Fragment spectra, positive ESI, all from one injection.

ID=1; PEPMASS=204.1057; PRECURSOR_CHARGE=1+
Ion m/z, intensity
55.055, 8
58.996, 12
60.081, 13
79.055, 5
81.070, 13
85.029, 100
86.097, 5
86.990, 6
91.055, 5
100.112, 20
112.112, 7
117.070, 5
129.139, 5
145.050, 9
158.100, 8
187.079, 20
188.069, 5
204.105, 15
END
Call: Ion formula probably C9H18NO2S+. This spectrum alone may not be enough to confirm it. (p = 0.67). Eluted at 2.3 min.
Peak formulas, by exact mass: 55.055: C4H7+; 58.996: C2H3S+; 60.081: C3H10N+; 79.055: C6H7+; 81.070: C6H9+; 85.029: C4H5O2+; 86.097: C5H12N+; 86.990: C3H3OS+; 91.055: C7H7+; 100.112: C6H14N+; 112.112: C7H14N+ loss of C2H4O2S; 117.070: C9H9+ loss of H9NO2S; 158.100: C8H16NS+ loss of CH2O2; 187.079: C9H15O2S+ loss of NH3; 204.105: precursor

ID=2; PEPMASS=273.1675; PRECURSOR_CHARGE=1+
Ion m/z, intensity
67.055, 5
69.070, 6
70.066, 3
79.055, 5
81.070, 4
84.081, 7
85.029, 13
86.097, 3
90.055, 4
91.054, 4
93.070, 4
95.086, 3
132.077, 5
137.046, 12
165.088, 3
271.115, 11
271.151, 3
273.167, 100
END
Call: Small ions: 95.086 C7H11+, 93.070 C7H9+, 91.054 C7H7+, 86.097 C5H12N+, 84.081 C5H10N+, 81.070 C6H9+, 79.055 C6H7+, 70.066 C4H8N+, 69.070 C5H9+, 67.055 C5H7+. Eluted at 2.3 min.

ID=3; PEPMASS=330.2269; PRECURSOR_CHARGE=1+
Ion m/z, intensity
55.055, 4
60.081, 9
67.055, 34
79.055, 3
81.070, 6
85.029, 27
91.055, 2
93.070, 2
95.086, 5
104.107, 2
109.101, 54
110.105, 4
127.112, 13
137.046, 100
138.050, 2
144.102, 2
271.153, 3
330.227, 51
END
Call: Ion formula probably C17H32NO5+. This spectrum alone may not be enough to confirm it. (p = 0.61). Eluted at 2.4 min.
Peak formulas, by exact mass: 60.081: C3H10N+; 67.055: C5H7+; 81.070: C6H9+; 85.029: C4H5O2+; 95.086: C7H11+; 109.101: C8H13+; 127.112: C8H15O+; 137.046: C4H9O5+; 330.227: precursor

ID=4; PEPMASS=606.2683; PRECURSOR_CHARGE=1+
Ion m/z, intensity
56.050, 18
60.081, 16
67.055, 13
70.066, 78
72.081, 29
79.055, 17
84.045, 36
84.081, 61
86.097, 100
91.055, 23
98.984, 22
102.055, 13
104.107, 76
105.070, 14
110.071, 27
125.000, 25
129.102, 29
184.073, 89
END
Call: Small ions: 110.071 C5H8N3+, 105.070 C8H9+, 104.107 C5H14NO+, 102.055 C4H8NO2+, 91.055 C7H7+, 86.097 C5H12N+, 84.081 C5H10N+, 84.045 C4H6NO+, 79.055 C6H7+, 72.081 C4H10N+, 70.066 C4H8N+, 67.055 C5H7+, 60.081 C3H10N+, 56.050 C3H6N+. Eluted at 2.3 min.

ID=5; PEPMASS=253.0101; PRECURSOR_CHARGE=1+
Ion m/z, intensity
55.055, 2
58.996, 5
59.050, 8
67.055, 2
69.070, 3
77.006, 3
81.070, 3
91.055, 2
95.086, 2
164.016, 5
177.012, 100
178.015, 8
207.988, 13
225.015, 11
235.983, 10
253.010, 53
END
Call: Tentatively Oc1ccc2nc(C3=NC(O)CS3)sc2c1 (C10H8N2O2S2, [M+H]+). Likely class: Benzothiazoles. (p = 0.60). Eluted at 2.3 min.
Chance of each structure for C10H8N2O2S2 [M+H]+: Oc1ccc2nc(C3=NC(O)CS3)sc2c1 (60%); Oc1cccc2sc(C3=NC(O)CS3)nc12 (in silico) (3%); something else (37%)
Peak formulas, by exact mass: 58.996: C2H3S+; 164.016: C8H6NOS+ loss of C2H3NOS; 177.012: C8H5N2OS+ loss of C2H4OS; 207.988: C9H6NOS2+ loss of CH3NO; 225.015: C9H9N2OS2+ loss of CO; 235.983: C10H6NO2S2+ loss of NH3; 253.010: precursor

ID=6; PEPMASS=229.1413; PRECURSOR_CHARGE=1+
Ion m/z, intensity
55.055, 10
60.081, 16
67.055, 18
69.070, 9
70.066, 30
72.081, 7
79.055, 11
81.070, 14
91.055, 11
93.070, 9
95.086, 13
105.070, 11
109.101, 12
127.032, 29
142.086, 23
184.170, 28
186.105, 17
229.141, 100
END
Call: Small ions: 72.081 C4H10N+, 70.066 C4H8N+, 60.081 C3H10N+. Eluted at 2.3 min.

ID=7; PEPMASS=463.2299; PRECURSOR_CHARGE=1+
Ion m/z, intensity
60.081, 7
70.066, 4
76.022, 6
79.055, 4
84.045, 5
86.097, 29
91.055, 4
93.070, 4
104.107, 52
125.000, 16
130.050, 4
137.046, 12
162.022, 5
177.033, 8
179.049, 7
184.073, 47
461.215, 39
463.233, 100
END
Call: Small ions: 130.050 C5H8NO3+, 104.107 C5H14NO+, 93.070 C7H9+, 91.055 C7H7+, 86.097 C5H12N+, 84.045 C4H6NO+, 79.055 C6H7+, 70.066 C4H8N+, 60.081 C3H10N+. Eluted at 2.4 min.

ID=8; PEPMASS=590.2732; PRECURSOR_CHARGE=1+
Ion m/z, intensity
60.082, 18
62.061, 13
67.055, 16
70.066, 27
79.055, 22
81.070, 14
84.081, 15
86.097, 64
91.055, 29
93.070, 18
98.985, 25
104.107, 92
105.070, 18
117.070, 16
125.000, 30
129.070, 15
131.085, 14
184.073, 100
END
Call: Tentative formulas, best first: C32H41NNaO8+, score 0.15. Small ions: 131.085 C10H11+, 129.070 C10H9+, 117.070 C9H9+, 105.070 C8H9+, 104.107 C5H14NO+, 93.070 C7H9+, 91.055 C7H7+, 86.097 C5H12N+, 84.081 C5H10N+, 81.070 C6H9+, 79.055 C6H7+, 70.066 C4H8N+, 67.055 C5H7+, 62.061 C2H8NO+, 60.082 C3H10N+. Eluted at 2.3 min.

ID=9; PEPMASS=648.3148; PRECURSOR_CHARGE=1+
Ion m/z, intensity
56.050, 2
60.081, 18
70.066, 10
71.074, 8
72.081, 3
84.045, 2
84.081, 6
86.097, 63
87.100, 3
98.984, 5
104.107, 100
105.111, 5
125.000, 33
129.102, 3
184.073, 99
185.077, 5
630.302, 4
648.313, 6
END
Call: Small ions: 104.107 C5H14NO+, 86.097 C5H12N+, 84.081 C5H10N+, 70.066 C4H8N+, 60.081 C3H10N+. Eluted at 2.3 min.

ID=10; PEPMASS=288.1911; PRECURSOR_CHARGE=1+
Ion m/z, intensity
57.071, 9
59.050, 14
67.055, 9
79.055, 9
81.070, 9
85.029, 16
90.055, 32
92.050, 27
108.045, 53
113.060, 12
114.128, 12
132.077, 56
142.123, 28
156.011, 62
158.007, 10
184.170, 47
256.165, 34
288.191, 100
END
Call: Ion formula probably C13H26N3O4+. This spectrum alone may not be enough to confirm it. (p = 0.58). Eluted at 2.3 min.
Chance of each structure for C13H25N3O4 [M+H]+: Ile-Gly-Val, CCC(C)C(N)C(=O)NCC(=O)NC(C(=O)O)C(C)C (7%); Leu-Gly-Val, CC(C)CC(N)C(=O)NCC(=O)NC(C(=O)O)C(C)C (6%); something else (87%)
Peak formulas, by exact mass: 57.071: C4H9+; 59.050: C3H7O+; 67.055: C5H7+; 79.055: C6H7+; 81.070: C6H9+; 85.029: C4H5O2+; 90.055: C3H8NO2+; 92.050: C6H6N+; 108.045: C6H6NO+; 113.060: C6H9O2+; 114.128: C7H16N+; 132.077: C4H10N3O2+; 142.123: C8H16NO+; 184.170: C11H22NO+; 256.165: C12H22N3O3+ loss of CH4O; 288.191: precursor

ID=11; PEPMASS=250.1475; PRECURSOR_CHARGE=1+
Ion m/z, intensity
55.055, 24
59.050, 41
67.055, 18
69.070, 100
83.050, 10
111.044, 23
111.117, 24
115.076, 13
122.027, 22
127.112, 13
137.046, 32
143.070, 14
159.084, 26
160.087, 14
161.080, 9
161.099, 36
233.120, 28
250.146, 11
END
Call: Ion C11H24NO3S+, likely [M+H]+ of C11H23NO3S; structure open. This scan alone may not settle the call. (p = 0.70). Eluted at 2.3 min.
Chance of each structure for C11H23NO3S [M+H]+: 2-amino-3-(8-hydroxyoctylsulfanyl)propanoic acid, NC(CSCCCCCCCCO)C(=O)O (11%); CCCCCC(CCO)SCC(N)C(=O)O (in silico) (7%); something else (82%)
Peak formulas, by exact mass: 55.055: C4H7+; 59.050: C3H7O+; 67.055: C5H7+; 69.070: C5H9+; 83.050: C5H7O+; 111.044: C6H7O2+; 111.117: C8H15+; 115.076: C6H11O2+; 122.027: C3H8NO2S+; 127.112: C8H15O+; 143.070: C7H11O3+; 159.084: C8H15OS+ loss of C3H9NO2; 161.099: C8H17OS+ loss of C3H7NO2; 233.120: C11H21O3S+ loss of NH3; 250.146: precursor

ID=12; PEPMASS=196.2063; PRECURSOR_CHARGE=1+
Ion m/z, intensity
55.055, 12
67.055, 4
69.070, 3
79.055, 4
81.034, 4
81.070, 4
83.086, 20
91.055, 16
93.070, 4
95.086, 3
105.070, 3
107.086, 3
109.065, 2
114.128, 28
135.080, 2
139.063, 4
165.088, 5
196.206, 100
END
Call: Ion C13H26N+, likely [M+H]+ of C13H25N; structure open. (p = 0.80). Eluted at 2.3 min.
Chance of each structure for C13H25N [M+H]+: N,N-Dicyclohexylmethylamine, CN(C1CCCCC1)C1CCCCC1 (15%); something else (85%)
Peak formulas, by exact mass: 55.055: C4H7+; 67.055: C5H7+; 69.070: C5H9+; 79.055: C6H7+; 81.070: C6H9+; 83.086: C6H11+; 93.070: C7H9+; 95.086: C7H11+; 107.086: C8H11+ loss of C5H15N; 114.128: C7H16N+ loss of C6H10; 196.206: precursor

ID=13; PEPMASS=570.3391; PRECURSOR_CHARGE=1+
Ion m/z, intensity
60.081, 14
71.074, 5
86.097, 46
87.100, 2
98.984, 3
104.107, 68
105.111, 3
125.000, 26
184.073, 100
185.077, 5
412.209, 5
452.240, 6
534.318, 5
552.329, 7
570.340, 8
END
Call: Tentatively the lipid LPC 18:1;O3 (C26H52NO10P, [M+H]+). This scan alone may not settle the call. (p = 0.89). Eluted at 2.4 min.
Peak formulas, by exact mass: 60.081: C3H10N+; 86.097: C5H12N+; 104.107: C5H14NO+; 125.000: C2H6O4P+; 184.073: C5H15NO4P+; 412.209: C17H35NO8P+; 452.240: C20H39NO8P+; 534.318: C26H49NO8P+ loss of 2 H2O; 552.329: C26H51NO9P+ loss of H2O; 570.340: precursor

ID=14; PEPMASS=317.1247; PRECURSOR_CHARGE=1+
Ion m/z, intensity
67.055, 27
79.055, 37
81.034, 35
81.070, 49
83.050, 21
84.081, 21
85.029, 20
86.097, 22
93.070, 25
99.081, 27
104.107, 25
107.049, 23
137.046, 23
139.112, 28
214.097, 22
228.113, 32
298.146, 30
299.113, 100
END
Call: Tentative formulas, best first: C15H17N4O4+, score 0.65. The first would be C15H16N4O4 as [M+H]+. Under C15H17N4O4+: peaks explained: 299.113 C15H15N4O3+, 228.113 C13H14N3O+, 214.097 C12H12N3O+, 137.046 C5H5N4O+, 107.049 C7H7O+, 99.081 C6H11O+, 93.070 C7H9+, 86.097 C5H12N+, 85.029 C4H5O2+, 84.081 C5H10N+, 83.050 C5H7O+, 81.070 C6H9+, 81.034 C5H5O+, 79.055 C6H7+, 67.055 C5H7+. Eluted at 2.3 min.

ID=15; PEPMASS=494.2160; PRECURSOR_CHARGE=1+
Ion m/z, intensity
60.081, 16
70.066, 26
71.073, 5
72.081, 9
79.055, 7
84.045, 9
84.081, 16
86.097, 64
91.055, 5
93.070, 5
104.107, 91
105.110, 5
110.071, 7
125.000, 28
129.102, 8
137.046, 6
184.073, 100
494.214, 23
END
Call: Small ions: 110.071 C5H8N3+, 104.107 C5H14NO+, 93.070 C7H9+, 91.055 C7H7+, 86.097 C5H12N+, 84.081 C5H10N+, 84.045 C4H6NO+, 79.055 C6H7+, 72.081 C4H10N+, 70.066 C4H8N+, 60.081 C3H10N+. Eluted at 2.3 min.

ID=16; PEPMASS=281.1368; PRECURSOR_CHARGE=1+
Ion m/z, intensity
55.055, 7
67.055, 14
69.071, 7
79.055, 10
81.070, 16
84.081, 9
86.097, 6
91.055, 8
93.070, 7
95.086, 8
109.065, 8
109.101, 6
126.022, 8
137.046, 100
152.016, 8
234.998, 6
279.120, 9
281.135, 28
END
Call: Ion formula probably C15H21O5+. This ion alone may not settle the call. (p = 0.54). Eluted at 2.3 min.
Peak formulas, by exact mass: 55.055: C4H7+; 67.055: C5H7+; 69.071: C5H9+; 79.055: C6H7+; 81.070: C6H9+; 91.055: C7H7+; 93.070: C7H9+; 95.086: C7H11+; 109.065: C7H9O+; 109.101: C8H13+; 137.046: C4H9O5+

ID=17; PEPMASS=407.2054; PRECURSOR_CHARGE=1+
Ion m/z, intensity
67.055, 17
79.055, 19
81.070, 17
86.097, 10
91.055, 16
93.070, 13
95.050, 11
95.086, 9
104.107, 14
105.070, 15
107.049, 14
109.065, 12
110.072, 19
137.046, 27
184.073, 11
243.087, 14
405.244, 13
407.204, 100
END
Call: Small ions: 110.072 C5H8N3+, 109.065 C7H9O+, 107.049 C7H7O+, 105.070 C8H9+, 104.107 C5H14NO+, 95.086 C7H11+, 95.050 C6H7O+, 93.070 C7H9+, 91.055 C7H7+, 86.097 C5H12N+, 81.070 C6H9+, 79.055 C6H7+, 67.055 C5H7+. Eluted at 2.3 min.

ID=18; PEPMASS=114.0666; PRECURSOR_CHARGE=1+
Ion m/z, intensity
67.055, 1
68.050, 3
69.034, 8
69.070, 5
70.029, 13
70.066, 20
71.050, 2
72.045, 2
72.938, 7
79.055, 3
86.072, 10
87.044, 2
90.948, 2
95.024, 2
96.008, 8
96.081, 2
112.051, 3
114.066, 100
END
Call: Ion C4H8N3O+, likely [M+H]+ of C4H7N3O; structure open. Eluted at 2.3 min.

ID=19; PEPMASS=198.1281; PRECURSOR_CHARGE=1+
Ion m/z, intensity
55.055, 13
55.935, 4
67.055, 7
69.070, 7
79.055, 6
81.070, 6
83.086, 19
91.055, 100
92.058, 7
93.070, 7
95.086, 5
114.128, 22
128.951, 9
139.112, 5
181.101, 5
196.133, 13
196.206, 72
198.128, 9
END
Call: Ion formula probably C14H16N+. (p = 0.87). Eluted at 2.3 min.
Peak formulas, by exact mass: 55.055: C4H7+; 67.055: C5H7+; 69.070: C5H9+; 79.055: C6H7+; 81.070: C6H9+; 83.086: C6H11+; 91.055: C7H7+; 93.070: C7H9+; 95.086: C7H11+; 181.101: C14H13+ loss of NH3; 198.128: precursor

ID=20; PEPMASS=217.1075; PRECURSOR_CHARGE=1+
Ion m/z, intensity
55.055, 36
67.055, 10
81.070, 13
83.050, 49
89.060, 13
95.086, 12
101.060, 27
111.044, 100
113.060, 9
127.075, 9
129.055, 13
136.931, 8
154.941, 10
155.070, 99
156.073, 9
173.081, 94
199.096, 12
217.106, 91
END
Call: Ion C10H17O5+, likely [M+H]+ of C10H16O5; structure open. (p = 0.86). Eluted at 2.3 min.
Chance of each structure: Lactone G (AA-DEG), O=C1CCCCC(=O)OCCOCCO1 as [M+H]+ (30%); bis(2-hydroxyethyl) hexanedioate, O=C(CCCCC(=O)OCCO)OCCO as [M+H-H2O]+ (14%); something else (56%)
Peak formulas, by exact mass: 55.055: C4H7+; 67.055: C5H7+; 81.070: C6H9+; 83.050: C5H7O+; 89.060: C4H9O2+; 95.086: C7H11+; 101.060: C5H9O2+; 111.044: C6H7O2+; 113.060: C6H9O2+; 127.075: C7H11O2+ loss of C3H6O3; 129.055: C6H9O3+ loss of C4H8O2; 155.070: C8H11O3+ loss of C2H6O2; 173.081: C8H13O4+ loss of C2H4O; 199.096: C10H15O4+ loss of H2O; 217.106: precursor

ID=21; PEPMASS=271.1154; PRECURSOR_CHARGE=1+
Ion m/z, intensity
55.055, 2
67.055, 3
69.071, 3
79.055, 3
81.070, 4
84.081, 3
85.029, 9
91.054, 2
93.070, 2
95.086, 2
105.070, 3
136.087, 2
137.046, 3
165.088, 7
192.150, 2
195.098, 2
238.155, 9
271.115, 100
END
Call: Small ions: 136.087 C7H10N3+, 105.070 C8H9+, 95.086 C7H11+, 93.070 C7H9+, 91.054 C7H7+, 85.029 C4H5O2+, 84.081 C5H10N+, 81.070 C6H9+, 79.055 C6H7+, 69.071 C5H9+, 67.055 C5H7+, 55.055 C4H7+. Eluted at 2.3 min.

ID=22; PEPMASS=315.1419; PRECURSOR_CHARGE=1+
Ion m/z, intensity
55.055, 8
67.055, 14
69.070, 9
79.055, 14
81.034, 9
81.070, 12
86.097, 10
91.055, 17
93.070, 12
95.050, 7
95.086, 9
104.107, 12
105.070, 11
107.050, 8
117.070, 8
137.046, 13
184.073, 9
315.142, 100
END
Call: Small ions: 117.070 C9H9+, 107.050 C7H7O+, 105.070 C8H9+, 104.107 C5H14NO+, 95.086 C7H11+, 95.050 C6H7O+, 93.070 C7H9+, 91.055 C7H7+, 86.097 C5H12N+, 81.070 C6H9+, 81.034 C5H5O+, 79.055 C6H7+, 69.070 C5H9+, 67.055 C5H7+, 55.055 C4H7+. Eluted at 2.4 min.

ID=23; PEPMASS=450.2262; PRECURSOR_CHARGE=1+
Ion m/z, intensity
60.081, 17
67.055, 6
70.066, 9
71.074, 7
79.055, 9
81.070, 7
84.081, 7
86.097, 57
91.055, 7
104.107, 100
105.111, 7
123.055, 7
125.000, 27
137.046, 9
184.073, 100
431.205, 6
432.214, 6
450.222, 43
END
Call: Small ions: 123.055 C6H7N2O+, 104.107 C5H14NO+, 91.055 C7H7+, 86.097 C5H12N+, 84.081 C5H10N+, 81.070 C6H9+, 79.055 C6H7+, 70.066 C4H8N+, 67.055 C5H7+, 60.081 C3H10N+. Eluted at 2.3 min.

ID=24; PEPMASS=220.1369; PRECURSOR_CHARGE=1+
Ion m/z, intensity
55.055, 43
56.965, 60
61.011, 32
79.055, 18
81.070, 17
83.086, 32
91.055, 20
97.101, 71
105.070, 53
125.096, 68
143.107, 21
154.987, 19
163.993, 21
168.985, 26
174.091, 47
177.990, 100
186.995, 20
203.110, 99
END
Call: Ion formula probably C10H22NO2S+. This spectrum alone may not be enough to confirm it. (p = 0.78). Eluted at 2.3 min.
Peak formulas, by exact mass: 55.055: C4H7+; 61.011: C2H5S+; 79.055: C6H7+; 81.070: C6H9+; 83.086: C6H11+; 91.055: C7H7+; 97.101: C7H13+; 105.070: C8H9+; 125.096: C8H13O+ loss of C2H9NOS; 143.107: C8H15O2+ loss of C2H7NS; 203.110: C10H19O2S+ loss of NH3

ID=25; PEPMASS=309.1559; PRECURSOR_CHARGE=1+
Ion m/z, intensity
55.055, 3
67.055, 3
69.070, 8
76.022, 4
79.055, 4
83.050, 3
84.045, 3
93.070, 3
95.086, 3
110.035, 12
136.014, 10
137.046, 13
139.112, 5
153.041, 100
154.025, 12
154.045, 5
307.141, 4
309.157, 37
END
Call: Tentative formulas, best first: C14H21N4O4+, score 0.60. The first would be C14H20N4O4 as [M+H]+. Under C14H21N4O4+: peaks explained: 154.025 C5H4N3O3+, 153.041 C5H5N4O2+, 139.112 C9H15O+, 137.046 C5H5N4O+, 110.035 C4H4N3O+, 69.070 C5H9+. Eluted at 2.3 min.

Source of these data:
Organism: Mus musculus
Instrument: Q Exactive
Preparation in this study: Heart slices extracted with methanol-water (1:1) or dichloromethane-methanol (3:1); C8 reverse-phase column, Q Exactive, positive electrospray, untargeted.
Latitude and longitude as deposited: 35.19 N, 97.44 W
Treatment: carnitine
Method: C8 column, positive mode, Q Exactive
Material: heart slices
Extract: methanol-water (1:1)
Study: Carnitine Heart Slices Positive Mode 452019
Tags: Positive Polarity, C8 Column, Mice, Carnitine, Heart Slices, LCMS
